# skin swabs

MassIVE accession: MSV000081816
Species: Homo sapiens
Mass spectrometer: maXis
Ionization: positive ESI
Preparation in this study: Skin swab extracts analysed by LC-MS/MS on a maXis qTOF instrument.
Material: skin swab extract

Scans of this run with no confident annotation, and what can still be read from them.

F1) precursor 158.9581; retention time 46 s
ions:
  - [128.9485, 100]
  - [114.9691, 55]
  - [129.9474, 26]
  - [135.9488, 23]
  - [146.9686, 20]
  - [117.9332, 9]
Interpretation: Mass differences fit CH2O to 128.9485, CO2 to 114.9691. No formula scored well. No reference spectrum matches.

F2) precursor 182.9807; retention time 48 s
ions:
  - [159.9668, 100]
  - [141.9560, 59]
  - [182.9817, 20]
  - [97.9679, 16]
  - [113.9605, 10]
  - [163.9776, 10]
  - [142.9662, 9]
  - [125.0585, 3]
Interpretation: Reads as inorganic or metal-containing ion. (p = 0.80)

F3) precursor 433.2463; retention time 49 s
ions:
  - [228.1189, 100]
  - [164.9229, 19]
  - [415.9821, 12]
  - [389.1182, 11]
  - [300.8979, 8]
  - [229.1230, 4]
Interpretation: Tentatively Dexpanthenol, CC(C)(CO)C(O)C(=O)NCCCO or a related isomer (C9H19NO4, [2M+Na]+). This ion alone may not settle the call. (p = 0.51)

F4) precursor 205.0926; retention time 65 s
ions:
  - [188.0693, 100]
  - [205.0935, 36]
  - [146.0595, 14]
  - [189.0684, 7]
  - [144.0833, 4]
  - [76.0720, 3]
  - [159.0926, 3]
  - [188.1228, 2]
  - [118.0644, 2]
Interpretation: Ranked ion formulas (unconfirmed): C9H12F3N2+ (26% of fragment height). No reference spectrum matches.

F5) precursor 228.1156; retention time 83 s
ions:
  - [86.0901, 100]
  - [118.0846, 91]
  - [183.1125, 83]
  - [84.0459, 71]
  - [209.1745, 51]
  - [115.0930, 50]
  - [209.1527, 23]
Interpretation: Small ions: 84.0459 C4H6NO+. Possible markers: 84.0459 (glutamate or glutamine fragment). No formula scored well. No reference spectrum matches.

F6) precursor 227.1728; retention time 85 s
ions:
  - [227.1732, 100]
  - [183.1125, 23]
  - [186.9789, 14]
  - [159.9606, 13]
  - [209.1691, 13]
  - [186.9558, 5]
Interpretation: Tentative composition C12H23N2O2+. This scan alone may not settle the call.

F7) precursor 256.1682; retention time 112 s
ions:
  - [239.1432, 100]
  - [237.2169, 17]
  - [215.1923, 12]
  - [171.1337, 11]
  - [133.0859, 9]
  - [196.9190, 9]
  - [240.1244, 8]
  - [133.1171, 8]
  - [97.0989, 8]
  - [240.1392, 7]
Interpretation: Mass differences fit NH3 to 239.1432. Ranked ion formulas (unconfirmed): C17H22NO+ (33% of fragment height). Top candidate: [M+H]+ of C17H21NO. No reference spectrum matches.

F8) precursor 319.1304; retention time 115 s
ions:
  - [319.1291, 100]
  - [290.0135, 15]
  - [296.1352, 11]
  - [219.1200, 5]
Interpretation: Tentative composition C19H20NaO3+. This ion alone may not settle the call.

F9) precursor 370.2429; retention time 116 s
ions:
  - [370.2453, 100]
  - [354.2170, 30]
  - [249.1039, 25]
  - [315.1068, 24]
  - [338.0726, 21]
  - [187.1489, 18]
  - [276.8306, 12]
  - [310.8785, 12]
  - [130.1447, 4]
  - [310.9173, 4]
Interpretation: Tentative composition C16H36NO8+. This scan alone may not settle the call. Some main peaks are unassigned, so the spectrum may be mixed.

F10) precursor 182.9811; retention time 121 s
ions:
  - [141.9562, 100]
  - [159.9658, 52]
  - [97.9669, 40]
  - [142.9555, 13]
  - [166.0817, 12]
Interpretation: Reads as inorganic or metal-containing ion. (p = 0.80)

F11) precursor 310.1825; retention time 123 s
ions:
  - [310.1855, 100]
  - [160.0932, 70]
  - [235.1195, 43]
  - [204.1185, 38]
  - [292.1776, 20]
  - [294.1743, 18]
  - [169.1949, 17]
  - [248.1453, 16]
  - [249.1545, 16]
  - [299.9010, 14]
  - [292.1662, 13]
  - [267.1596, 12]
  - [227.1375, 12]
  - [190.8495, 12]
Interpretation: Tentative composition C13H28NO7+. This scan alone may not settle the call.

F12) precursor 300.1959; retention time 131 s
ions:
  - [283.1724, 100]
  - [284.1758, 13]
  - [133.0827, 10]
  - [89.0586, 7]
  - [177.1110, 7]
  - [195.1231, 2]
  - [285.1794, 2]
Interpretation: Tentative composition C19H26NO2+.

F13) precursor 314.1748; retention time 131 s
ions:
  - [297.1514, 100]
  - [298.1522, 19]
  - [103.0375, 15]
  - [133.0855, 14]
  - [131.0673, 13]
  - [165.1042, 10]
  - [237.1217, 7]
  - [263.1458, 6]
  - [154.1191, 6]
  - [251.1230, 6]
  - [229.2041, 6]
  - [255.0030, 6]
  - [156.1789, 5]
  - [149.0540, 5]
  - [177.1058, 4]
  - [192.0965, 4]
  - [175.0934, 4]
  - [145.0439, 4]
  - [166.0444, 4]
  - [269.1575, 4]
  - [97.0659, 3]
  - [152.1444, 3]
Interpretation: Ion formula C19H24NO3+; adduct and structure open. This scan alone may not settle the call. (p = 0.90)

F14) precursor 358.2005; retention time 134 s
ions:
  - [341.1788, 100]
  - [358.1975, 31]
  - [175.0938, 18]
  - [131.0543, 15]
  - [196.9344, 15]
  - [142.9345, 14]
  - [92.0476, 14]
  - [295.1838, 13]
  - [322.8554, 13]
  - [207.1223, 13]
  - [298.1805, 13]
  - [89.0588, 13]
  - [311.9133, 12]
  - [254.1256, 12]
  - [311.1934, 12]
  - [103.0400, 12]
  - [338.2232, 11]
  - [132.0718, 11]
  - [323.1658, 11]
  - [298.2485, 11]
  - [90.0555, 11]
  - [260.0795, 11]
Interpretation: Mass differences fit H2O + NH3 to 323.1658, C2H4O2 to 298.1805. Tentative composition C21H28NO4+. This scan alone may not settle the call.

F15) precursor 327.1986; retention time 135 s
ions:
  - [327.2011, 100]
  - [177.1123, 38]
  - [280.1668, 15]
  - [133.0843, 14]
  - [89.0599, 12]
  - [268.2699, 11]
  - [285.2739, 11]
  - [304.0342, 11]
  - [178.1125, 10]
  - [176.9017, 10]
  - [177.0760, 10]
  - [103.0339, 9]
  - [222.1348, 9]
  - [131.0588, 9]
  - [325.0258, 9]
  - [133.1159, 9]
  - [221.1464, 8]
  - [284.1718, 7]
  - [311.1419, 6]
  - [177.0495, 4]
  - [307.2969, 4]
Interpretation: Tentatively heptaethylene glycol, OCCOCCOCCOCCOCCOCCOCCO or a related isomer (C14H30O8, [M+H]+).

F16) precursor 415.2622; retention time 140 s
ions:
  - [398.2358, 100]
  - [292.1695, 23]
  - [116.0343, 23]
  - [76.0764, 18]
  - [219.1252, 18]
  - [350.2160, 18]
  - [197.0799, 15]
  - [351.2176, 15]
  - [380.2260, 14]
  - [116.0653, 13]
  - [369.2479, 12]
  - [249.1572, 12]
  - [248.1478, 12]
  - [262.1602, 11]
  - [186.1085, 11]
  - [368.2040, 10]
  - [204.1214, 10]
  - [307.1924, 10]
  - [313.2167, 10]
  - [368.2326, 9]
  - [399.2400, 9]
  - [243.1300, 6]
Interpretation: Mass differences fit NH3 to 398.2358, H2O + NH3 to 380.2260. Tentative composition C17H39N2O9+. This ion alone may not settle the call. (p = 0.86)

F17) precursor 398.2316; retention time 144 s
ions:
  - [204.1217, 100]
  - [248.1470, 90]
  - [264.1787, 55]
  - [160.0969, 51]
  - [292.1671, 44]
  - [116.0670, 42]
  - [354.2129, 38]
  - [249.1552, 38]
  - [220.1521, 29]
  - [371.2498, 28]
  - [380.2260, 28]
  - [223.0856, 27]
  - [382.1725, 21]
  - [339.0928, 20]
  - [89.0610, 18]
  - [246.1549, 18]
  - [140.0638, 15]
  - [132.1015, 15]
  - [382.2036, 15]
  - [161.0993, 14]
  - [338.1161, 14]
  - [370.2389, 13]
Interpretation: Mass differences fit CO to 370.2389. Small ions: 89.0610 C4H9O2+. Possible markers: 89.0610 (polyethylene glycol unit). Ranked ion formulas (unconfirmed): C21H36NO4S+ (84% of fragment height). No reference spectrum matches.

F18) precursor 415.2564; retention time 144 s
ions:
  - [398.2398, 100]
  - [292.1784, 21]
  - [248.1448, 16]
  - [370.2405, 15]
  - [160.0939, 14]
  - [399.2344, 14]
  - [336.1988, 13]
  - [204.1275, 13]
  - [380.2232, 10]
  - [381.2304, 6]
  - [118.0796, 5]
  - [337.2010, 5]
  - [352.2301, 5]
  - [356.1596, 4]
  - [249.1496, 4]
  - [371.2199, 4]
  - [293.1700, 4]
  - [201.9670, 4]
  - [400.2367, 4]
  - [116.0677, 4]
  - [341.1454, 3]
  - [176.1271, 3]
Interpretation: Tentative composition C18H39O10+. This scan alone may not settle the call. Some main peaks are unassigned, so the spectrum may be mixed.

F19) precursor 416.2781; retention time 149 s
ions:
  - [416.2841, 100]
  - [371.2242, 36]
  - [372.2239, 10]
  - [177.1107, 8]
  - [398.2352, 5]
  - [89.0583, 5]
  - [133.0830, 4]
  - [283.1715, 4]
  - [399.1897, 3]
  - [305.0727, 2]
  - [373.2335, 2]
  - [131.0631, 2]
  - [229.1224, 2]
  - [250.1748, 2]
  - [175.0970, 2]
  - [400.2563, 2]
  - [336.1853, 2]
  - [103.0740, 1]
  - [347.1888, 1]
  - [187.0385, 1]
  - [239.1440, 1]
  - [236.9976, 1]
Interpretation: Small ions: 89.0583 C4H9O2+. Ranked ion formulas (unconfirmed): C25H38NO4+ (58% of fragment height). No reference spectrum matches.

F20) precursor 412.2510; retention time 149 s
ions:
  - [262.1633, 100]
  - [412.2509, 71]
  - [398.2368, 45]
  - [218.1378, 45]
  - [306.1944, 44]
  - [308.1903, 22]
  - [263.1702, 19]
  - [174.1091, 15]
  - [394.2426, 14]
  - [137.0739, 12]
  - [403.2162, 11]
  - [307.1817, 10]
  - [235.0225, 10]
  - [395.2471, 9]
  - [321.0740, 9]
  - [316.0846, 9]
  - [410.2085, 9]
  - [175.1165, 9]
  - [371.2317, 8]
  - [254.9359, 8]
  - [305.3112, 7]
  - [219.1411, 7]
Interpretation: Mass differences fit H2O to 394.2426. Tentative composition C18H38NO9+. This ion alone may not settle the call. (p = 0.58)

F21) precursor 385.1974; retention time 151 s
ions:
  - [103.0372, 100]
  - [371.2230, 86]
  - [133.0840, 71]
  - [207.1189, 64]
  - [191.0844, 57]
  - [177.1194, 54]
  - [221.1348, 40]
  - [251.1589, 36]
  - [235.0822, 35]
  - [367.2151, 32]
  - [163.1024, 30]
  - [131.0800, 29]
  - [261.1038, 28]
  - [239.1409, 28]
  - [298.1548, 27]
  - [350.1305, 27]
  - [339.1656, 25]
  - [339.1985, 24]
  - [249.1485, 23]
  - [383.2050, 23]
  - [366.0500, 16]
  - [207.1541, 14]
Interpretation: Mass differences fit C6H10O4 to 239.1409. Small ions: 131.0800 C5H11N2O2+, 103.0372 C4H7O3+. No formula scored well. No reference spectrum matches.

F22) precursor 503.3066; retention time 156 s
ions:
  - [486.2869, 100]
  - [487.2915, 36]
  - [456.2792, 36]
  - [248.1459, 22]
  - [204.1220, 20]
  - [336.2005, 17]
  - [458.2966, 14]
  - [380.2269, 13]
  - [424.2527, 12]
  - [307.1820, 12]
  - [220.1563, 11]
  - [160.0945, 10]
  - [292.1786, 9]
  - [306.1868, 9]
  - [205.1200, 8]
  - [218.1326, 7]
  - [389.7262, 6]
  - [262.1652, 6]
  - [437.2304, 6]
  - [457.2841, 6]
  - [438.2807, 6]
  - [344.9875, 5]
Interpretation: Tentative composition C22H47O12+. This scan alone may not settle the call.
